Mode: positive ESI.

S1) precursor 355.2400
[86.0610 | 0.583 = C4H8NO+; 98.0634 | 0.057; 112.0796 | 0.054; 114.9525 | 0.138; 116.0605 | 0.081; 117.0693 | 0.204 = C9H9+; 119.0889 | 0.157; 124.0773 | 0.107; 126.0918 | 0.053 = C7H12NO+; 127.0580 | 0.069; 128.0637 | 0.054; 139.0059 | 0.106; 143.0853 | 0.107 = C11H11+; 145.1019 | 1.000 = C11H13+; 146.1047 | 0.199; 149.9931 | 0.060; 159.1204 | 0.062; 168.0311 | 0.080; 170.0773 | 0.070; 172.0312 | 0.054; 185.1362 | 0.087; 209.1282 | 0.096 = C11H17N2O2+; 223.0495 | 0.065; 230.1567 | 0.131; 231.1612 | 0.133 = C15H21NO+•; 243.0596 | 0.065; 270.1855 | 0.176 = C18H24NO+; 281.0023 | 0.057; 283.0831 | 0.065; 302.0109 | 0.069; 315.0424 | 0.129; 321.1741 | 0.057; 339.2443 | 0.066; 353.1526 | 0.118; 353.2314 | 0.141; 355.2366 | 0.318]
Interpretation: Ion formula probably C22H31N2O2+. This scan alone may not settle the call. Estimated probability 0.80. It comes off at 3.7 min.

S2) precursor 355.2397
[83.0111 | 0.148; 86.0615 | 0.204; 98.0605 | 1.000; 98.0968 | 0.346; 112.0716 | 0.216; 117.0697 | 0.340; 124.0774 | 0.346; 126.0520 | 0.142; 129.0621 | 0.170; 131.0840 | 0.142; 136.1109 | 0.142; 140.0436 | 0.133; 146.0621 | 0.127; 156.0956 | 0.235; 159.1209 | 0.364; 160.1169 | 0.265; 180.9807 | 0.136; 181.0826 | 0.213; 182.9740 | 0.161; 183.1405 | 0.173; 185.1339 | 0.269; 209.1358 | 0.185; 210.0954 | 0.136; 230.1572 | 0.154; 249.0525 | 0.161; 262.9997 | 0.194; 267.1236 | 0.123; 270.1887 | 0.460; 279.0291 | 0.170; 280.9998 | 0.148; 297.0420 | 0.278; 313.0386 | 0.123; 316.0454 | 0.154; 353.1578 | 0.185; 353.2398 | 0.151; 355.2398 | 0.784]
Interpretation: Ion formula probably C22H31N2O2+. This scan alone may not settle the call. Some main peaks are unassigned, so the spectrum may be mixed. It comes off at 3.7 min.

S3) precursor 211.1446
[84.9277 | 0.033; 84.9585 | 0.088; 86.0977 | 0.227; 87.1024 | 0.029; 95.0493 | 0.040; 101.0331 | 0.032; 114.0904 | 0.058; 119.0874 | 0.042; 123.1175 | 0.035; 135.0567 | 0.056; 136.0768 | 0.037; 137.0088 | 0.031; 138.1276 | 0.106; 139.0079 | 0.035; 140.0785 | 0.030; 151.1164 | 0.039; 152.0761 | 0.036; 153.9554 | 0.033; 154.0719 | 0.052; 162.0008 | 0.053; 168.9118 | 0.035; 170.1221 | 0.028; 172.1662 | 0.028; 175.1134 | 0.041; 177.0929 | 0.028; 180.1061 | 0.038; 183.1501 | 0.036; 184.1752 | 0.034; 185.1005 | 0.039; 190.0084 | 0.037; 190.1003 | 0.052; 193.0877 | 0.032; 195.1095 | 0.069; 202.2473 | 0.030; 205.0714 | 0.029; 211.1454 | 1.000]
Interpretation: Ion formula probably C11H19N2O2+. It comes off at 3.8 min.

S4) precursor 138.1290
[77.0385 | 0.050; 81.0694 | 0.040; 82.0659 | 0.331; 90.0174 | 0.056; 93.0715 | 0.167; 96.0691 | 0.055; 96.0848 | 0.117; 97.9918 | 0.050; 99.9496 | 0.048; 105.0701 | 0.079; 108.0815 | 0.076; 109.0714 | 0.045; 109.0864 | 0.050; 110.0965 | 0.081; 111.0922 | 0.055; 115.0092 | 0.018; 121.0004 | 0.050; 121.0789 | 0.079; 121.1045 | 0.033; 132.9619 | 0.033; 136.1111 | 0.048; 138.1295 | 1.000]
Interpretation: Ion formula C9H16N+; adduct and structure open. This scan alone may not settle the call. It comes off at 3.8 min.

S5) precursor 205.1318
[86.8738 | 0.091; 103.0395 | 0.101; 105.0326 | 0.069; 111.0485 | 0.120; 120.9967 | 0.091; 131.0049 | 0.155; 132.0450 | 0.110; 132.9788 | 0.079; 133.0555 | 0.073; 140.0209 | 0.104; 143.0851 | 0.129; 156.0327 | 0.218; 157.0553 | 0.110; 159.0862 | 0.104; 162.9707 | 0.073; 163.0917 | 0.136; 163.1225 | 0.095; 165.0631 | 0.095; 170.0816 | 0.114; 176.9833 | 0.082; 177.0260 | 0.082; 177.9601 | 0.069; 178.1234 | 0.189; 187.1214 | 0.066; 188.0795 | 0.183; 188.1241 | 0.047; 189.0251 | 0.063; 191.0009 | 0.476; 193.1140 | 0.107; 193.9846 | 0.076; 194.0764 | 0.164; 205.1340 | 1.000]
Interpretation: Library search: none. No confident formula. Precursor loses H2O to 187.1214. Fragments with one fitting formula: 163.1225 C10H15N2+, 143.0851 C11H11+. It comes off at 3.8 min.

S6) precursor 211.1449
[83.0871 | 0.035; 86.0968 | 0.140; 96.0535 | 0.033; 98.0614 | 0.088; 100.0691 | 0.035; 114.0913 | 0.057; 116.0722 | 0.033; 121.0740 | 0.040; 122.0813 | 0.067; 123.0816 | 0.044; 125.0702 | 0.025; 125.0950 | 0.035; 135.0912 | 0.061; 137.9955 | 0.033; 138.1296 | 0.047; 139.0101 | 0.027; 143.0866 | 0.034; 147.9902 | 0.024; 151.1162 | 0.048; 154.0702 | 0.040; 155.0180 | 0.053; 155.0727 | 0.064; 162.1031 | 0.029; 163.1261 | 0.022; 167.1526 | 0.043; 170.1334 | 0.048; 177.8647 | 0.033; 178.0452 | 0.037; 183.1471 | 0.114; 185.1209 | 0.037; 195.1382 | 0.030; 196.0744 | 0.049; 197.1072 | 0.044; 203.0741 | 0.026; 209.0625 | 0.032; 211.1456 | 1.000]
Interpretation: [M+H]+ of C11H18N2O2; a weak lead is Cyclo(proline-leucine), CC(C)CC1NC(=O)C2CCCN2C1=O or something close to it. It comes off at 3.7 min.

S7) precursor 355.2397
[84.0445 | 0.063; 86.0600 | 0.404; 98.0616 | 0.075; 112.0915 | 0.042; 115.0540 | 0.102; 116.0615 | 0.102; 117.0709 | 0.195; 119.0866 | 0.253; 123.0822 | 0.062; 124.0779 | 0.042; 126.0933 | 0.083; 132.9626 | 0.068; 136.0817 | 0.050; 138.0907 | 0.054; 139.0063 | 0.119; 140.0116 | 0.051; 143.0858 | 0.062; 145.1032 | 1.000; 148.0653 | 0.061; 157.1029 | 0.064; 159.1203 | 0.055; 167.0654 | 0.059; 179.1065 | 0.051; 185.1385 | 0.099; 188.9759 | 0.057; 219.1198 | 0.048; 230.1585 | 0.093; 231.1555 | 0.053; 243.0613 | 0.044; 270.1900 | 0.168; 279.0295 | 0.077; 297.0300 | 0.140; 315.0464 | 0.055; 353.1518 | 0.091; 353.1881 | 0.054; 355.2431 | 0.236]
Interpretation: Ion formula probably C22H31N2O2+. Some main peaks are unassigned, so the spectrum may be mixed. It comes off at 3.7 min.

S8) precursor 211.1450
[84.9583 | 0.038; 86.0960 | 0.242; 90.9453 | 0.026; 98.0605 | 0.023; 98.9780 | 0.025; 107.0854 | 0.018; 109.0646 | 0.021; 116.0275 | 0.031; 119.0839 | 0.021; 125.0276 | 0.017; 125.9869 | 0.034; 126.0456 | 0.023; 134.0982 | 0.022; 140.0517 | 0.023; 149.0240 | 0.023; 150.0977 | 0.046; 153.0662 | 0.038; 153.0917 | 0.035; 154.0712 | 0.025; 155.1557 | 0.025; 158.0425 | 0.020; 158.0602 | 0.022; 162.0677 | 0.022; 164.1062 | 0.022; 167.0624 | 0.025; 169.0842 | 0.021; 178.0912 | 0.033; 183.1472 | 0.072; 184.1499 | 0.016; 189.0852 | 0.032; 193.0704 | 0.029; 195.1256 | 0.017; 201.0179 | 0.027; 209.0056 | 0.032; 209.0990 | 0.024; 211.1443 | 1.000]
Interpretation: Ion formula probably C11H19N2O2+. It comes off at 3.8 min.

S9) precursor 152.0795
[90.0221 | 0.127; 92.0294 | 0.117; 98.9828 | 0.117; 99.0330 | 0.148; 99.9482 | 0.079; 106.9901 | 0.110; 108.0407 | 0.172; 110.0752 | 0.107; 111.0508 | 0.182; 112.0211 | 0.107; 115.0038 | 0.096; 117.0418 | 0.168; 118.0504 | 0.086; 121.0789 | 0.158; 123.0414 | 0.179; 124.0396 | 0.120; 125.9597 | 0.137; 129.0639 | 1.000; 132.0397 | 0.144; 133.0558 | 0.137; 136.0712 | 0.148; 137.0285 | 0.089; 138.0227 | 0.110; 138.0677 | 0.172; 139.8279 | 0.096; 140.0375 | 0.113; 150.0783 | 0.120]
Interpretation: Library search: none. No confident formula. Precursor loses H2O + NH3 to 117.0418. It comes off at 3.8 min.

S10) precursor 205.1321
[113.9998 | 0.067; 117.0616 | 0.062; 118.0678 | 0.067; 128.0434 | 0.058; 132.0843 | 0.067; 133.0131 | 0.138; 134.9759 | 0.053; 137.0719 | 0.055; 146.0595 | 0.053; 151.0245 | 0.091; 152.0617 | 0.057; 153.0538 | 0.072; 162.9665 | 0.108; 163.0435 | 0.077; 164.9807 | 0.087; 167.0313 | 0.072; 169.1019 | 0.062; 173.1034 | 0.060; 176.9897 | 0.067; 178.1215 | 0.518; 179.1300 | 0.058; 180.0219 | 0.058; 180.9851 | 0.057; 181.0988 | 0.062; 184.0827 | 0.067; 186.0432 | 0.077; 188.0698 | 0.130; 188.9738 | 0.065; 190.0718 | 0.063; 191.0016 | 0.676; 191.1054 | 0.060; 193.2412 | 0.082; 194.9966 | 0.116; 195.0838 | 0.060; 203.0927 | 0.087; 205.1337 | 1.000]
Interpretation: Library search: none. No confident formula. Precursor loses HCN to 178.1215. It comes off at 3.7 min.

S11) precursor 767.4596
[95.0860 | 0.082 = C7H11+; 97.0301 | 0.059; 107.0871 | 0.052; 109.1013 | 0.116 = C8H13+; 111.0815 | 0.063 = C7H11O+; 121.1023 | 0.064 = C9H13+; 123.1158 | 0.053; 133.1018 | 0.074 = C10H13+; 135.1176 | 0.080 = C10H15+; 141.0177 | 0.344 = C6H5O4+; 145.1032 | 0.053; 147.1169 | 0.062 = C11H15+; 159.0270 | 0.101; 159.1172 | 0.110 = C12H15+; 161.1397 | 0.068; 163.1483 | 0.092 = C12H19+; 177.0414 | 0.059; 177.1618 | 0.075; 187.1513 | 0.093; 189.1630 | 0.103 = C14H21+; 191.1820 | 0.088; 193.1636 | 0.050; 195.1767 | 0.049; 203.1801 | 0.120 = C15H23+; 207.1733 | 0.069; 217.1986 | 0.153; 229.2013 | 0.067; 383.3269 | 0.059; 405.3563 | 0.059 = C23H49O5+; 406.3603 | 0.051; 423.3670 | 0.449; 424.3706 | 0.205; 441.3740 | 1.000 = C30H49O2+; 442.3797 | 0.273; 599.3934 | 0.331 = C36H55O7+; 600.3938 | 0.051]
Interpretation: [M+H]+ of C41H66O13; probably Soyasaponin IV, CC1(C)CC(O)C2(C)CCC3(C)C(=CCC4C5(C)CCC(OC6OC(C(=O)O)C(O)C(O)C6OC6OCC(O)C(O)C6O)C(C)(CO)C5CCC43C)C2C1 or a near isomer. Estimated probability 0.81. It comes off at 3.8 min.
Candidates for C41H66O13 [M+H]+, with the chance of each: Soyasaponin IV, CC1(C)CC(O)C2(C)CCC3(C)C(=CCC4C5(C)CCC(OC6OC(C(=O)O)C(O)C(O)C6OC6OCC(O)C(O)C6O)C(C)(CO)C5CCC43C)C2C1 (0.30); CC1(C)CC(O)C2(C)CCC3(C)C(=CCC4C5(C)CCC(OC6OC(C(=O)O)C(O)C(O)C6OC6OC(CO)C(O)C6O)C(C)(CO)C5CCC43C)C2C1 (0.05); something else (0.65)

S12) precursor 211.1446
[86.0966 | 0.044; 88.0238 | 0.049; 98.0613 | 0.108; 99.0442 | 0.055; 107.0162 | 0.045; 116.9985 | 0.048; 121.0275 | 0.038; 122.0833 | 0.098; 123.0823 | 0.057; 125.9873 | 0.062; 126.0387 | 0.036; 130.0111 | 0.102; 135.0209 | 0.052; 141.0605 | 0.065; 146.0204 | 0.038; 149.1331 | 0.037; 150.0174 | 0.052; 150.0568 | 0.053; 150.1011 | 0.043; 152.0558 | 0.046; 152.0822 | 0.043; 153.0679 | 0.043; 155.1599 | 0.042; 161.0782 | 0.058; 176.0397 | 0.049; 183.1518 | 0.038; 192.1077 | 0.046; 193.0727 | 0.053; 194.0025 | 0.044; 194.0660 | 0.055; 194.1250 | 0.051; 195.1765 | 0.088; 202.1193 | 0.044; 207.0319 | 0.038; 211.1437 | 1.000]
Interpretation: Ion formula probably C11H19N2O2+. It comes off at 3.7 min.

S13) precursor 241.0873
[152.0619 | 0.107 = C12H8+•; 153.0705 | 0.123 = C12H9+; 209.0611 | 1.000 = C14H9O2+; 210.0674 | 0.109; 223.0661 | 0.054; 225.0445 | 0.091]
Interpretation: Likely formula C15H12O3 ([M+H]+, ion C15H13O3+). This scan alone may not settle the call. Estimated probability 0.76. It comes off at 3.8 min.

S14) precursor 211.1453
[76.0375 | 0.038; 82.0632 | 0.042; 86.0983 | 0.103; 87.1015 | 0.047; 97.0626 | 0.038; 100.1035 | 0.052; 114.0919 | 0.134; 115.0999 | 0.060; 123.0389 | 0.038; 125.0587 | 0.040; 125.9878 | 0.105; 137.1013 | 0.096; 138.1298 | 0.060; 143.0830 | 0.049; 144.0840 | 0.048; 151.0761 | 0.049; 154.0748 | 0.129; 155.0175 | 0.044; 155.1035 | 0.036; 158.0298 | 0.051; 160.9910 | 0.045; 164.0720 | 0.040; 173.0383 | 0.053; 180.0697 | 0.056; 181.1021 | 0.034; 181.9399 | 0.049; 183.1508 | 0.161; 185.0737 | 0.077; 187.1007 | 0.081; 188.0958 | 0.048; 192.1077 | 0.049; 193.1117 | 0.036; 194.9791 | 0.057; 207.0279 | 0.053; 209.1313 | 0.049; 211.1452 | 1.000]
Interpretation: Ion formula probably C11H19N2O2+. It comes off at 3.8 min.

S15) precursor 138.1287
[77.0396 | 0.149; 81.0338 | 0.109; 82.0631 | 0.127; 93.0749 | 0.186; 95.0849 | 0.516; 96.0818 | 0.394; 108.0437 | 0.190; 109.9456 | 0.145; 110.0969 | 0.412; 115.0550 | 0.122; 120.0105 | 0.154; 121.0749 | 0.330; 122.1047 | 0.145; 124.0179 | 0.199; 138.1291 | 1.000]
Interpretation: Ion formula probably C9H16N+. May be an in-source fragment. It comes off at 3.8 min.

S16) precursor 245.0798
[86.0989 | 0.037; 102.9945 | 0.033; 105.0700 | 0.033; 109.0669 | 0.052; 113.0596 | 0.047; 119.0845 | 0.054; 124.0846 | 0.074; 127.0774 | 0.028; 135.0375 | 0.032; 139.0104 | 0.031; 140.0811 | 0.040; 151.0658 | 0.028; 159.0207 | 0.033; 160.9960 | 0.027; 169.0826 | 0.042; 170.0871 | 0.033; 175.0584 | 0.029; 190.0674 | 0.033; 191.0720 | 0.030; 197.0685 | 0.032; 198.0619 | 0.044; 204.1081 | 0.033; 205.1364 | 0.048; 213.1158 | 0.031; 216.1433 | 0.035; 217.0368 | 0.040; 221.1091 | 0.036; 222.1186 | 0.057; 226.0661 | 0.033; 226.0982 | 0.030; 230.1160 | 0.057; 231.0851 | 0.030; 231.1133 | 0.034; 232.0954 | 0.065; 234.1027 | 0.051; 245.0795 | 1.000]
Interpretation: Ion formula probably C12H14NaO4+. This scan alone may not settle the call. It comes off at 3.8 min.

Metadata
Organism: Eggerthella lenta
Mass spectrometer: maXis
Preparation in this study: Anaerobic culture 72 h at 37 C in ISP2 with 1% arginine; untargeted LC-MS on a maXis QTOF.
Time: 72 h
Method: maXis
Setting: anaerobic, 37 C
Strain: CC75D52
Medium: ISP2 with 1% arginine
Project: UCSF E lenta cultures of 30 isolates
MassIVE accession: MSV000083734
